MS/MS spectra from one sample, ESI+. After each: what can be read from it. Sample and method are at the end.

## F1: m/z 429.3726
90.977:8 147.117:6[C11H15+] 157.100:7[C12H13+] 158.963:10 159.117:7[C12H15+] 175.113:16[C12H15O+] 393.353:8[C29H45+ (loss of 2 H2O)] 411.362:23[C29H47O+ (loss of H2O)] 412.367:6 429.373:100[C29H49O2+ precursor]
Interpretation: [M+H]+ of C29H48O2; a weak lead is CCC(CCC(C)C1CCC2C3C(=O)C=C4CC(O)CCC4(C)C3CCC12C)C(C)C or something close to it. Class: Steroids and steroid derivatives. Confidence 0.50. RT 563 s.
Possible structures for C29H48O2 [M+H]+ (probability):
  38% CCC(CCC(C)C1CCC2C3C(=O)C=C4CC(O)CCC4(C)C3CCC12C)C(C)C
  9% 6alpha-hydroxystigmast-4-en-3-one, CCC(CCC(C)C1CCC2C3CC(O)C4=CC(=O)CCC4(C)C3CCC12C)C(C)C
  8% CCC(CCC(C)C1CCC2C3C(C=O)=C4CC(O)CCC4(C)C3CCC12C)C(C)C
  4% CC(=O)C1C=C2CC(O)CCC2(C)C2CCC3(C)C(C(C)CCCC(C)C)CCC3C12
  41% something else

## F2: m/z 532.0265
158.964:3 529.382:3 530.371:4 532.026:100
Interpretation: Likely inorganic or metal-containing ion. A better scan would help confirm this. Confidence 0.77. RT 578 s.

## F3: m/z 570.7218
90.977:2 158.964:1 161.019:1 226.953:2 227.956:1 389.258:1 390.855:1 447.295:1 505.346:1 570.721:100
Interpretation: Likely inorganic or metal-containing ion. A better scan would help confirm this. Confidence 0.63. RT 599 s.

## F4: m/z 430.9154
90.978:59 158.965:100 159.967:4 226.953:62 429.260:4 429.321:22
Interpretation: Likely inorganic or metal-containing ion. Confidence 0.80. RT 614 s.

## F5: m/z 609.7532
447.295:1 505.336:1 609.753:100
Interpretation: Likely inorganic or metal-containing ion. A better scan would help confirm this. Confidence 0.77. RT 625 s.

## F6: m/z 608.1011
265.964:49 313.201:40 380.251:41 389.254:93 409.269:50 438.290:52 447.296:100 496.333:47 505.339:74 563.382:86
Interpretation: Likely inorganic or metal-containing ion. A better scan would help confirm this. Confidence 0.68. RT 632 s.

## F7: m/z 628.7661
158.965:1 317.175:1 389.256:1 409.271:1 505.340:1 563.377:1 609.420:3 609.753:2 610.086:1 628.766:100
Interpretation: Likely inorganic or metal-containing ion. A better scan would help confirm this. Confidence 0.74. RT 638 s.

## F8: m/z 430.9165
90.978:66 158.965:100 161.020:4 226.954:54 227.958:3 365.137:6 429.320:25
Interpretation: Likely inorganic or metal-containing ion. Confidence 0.80. RT 645 s.

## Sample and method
Organism: Homo sapiens
Acquired on: impact
Material: feces
Clinical group: healthy
Extract: methanol-water (1:1)
Method: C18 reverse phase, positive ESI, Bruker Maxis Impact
Study: SEED Grants - - Fecal
